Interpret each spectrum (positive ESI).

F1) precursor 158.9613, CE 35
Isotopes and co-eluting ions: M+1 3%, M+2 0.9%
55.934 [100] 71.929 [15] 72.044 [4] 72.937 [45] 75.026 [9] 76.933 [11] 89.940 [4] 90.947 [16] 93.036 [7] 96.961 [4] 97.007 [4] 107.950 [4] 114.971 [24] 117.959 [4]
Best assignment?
Reads as inorganic or metal-containing ion. Elutes at 6.6 min.

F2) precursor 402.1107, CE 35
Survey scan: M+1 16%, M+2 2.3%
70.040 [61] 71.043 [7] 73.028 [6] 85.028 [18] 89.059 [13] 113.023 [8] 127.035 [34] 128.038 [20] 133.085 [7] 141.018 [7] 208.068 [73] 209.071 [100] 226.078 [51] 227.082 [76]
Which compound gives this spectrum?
Mass differences fit C6H8O6 to 226.078. Ion C16H18F2N3O7+, likely [M+H]+ of C16H17F2N3O7; structure open. Likely class: Organooxygen compounds. This scan alone may not settle the call. Elutes at 6.6 min.
Candidates for C16H17F2N3O7 [M+H]+, with the chance of each: O=C(O)C1OC(OC(Cn2cncn2)c2ccc(F)cc2F)C(O)C(O)C1O (in silico): 0.18; not listed: 0.82

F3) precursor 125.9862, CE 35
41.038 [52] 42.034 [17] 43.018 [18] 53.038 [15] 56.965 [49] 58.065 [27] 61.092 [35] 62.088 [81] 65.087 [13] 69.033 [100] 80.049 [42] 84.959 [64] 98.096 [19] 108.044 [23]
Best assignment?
Not annotated. The spectrum may be mixed. Elutes at 6.6 min.

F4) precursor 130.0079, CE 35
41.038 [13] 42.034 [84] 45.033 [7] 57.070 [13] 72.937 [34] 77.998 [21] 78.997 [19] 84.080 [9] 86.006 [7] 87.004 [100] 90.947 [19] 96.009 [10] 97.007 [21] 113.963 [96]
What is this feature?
By mass alone: 42.034 C2H4N+. Elutes at 6.6 min.

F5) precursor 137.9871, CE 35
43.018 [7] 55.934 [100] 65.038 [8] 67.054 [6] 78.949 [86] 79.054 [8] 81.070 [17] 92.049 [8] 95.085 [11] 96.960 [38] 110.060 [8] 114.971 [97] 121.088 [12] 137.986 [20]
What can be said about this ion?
By mass alone: 43.018 C2H3O+. Elutes at 6.6 min.

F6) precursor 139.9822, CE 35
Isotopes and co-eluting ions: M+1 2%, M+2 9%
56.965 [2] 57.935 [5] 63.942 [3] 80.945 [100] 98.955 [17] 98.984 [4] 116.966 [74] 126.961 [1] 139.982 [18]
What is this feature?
Reads as inorganic or metal-containing ion. Elutes at 6.6 min.

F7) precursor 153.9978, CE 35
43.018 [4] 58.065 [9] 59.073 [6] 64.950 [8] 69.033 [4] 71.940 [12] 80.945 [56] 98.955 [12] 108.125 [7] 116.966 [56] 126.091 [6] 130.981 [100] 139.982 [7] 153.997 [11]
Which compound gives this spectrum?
Reads as inorganic or metal-containing ion. Elutes at 6.6 min.

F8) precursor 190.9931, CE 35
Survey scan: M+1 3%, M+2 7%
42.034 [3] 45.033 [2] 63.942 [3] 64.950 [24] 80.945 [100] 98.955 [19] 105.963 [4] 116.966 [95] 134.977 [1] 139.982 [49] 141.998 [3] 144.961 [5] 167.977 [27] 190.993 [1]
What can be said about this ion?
Reads as inorganic or metal-containing ion. Elutes at 6.6 min.

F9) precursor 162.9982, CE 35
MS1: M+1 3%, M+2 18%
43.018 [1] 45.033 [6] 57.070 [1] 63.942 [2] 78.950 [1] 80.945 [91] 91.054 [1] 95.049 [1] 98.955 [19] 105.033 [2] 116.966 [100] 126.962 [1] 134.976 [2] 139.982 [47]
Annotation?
Reads as inorganic or metal-containing ion. Elutes at 6.6 min.

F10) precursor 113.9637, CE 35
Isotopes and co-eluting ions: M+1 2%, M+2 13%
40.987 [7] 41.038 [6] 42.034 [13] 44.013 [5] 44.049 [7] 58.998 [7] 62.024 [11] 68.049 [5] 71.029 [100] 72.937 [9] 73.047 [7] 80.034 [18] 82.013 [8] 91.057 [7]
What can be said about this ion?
No confident match or formula. Elutes at 6.6 min.

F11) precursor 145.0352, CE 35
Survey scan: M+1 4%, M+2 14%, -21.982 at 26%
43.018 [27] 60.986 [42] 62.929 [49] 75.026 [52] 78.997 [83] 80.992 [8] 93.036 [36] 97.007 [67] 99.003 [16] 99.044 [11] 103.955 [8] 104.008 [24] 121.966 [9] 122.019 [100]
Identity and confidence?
By mass alone: 99.044 C5H7O2+, 43.018 C2H3O+. Elutes at 6.6 min.

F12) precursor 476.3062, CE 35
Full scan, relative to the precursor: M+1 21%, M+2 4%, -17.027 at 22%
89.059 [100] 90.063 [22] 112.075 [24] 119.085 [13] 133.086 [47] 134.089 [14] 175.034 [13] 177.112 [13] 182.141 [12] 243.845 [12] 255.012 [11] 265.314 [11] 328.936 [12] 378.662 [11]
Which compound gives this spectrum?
Fragments: 177.112 C8H17O4+, 133.086 C6H13O3+, 119.085 C9H11+, 89.059 C4H9O2+. Best ion formula, uncertain: C20H46NO11+. Likely class: Organooxygen compounds. Elutes at 6.6 min.

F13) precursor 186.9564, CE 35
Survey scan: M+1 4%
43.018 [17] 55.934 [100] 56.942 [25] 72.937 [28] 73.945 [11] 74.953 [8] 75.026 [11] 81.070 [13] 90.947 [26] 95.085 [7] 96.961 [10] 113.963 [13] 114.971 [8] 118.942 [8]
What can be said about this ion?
Reads as inorganic or metal-containing ion. Elutes at 6.6 min.

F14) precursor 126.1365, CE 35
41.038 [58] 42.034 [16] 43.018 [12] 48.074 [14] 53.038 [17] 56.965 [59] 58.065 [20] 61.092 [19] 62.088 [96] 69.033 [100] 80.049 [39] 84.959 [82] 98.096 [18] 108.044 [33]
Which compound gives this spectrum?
Unknown. The spectrum may be mixed. Elutes at 6.6 min.

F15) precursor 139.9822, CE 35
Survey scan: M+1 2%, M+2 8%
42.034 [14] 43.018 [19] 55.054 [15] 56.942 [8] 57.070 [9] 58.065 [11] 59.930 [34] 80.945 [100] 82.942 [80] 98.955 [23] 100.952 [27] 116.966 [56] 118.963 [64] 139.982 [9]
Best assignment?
Reads as inorganic or metal-containing ion. Elutes at 6.6 min.

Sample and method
Organism or sample type: Homo sapiens
Mass spectrometer: Thermo Orbitrap Fusion Lumos Tribrid
Study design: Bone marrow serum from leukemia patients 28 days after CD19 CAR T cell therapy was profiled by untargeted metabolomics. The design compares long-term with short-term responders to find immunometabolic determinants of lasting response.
Time: day 28 after CAR T infusion
Material: bone marrow serum
Treatment: CD19 CAR T cell therapy
Method: reversed-phase positive
Clinical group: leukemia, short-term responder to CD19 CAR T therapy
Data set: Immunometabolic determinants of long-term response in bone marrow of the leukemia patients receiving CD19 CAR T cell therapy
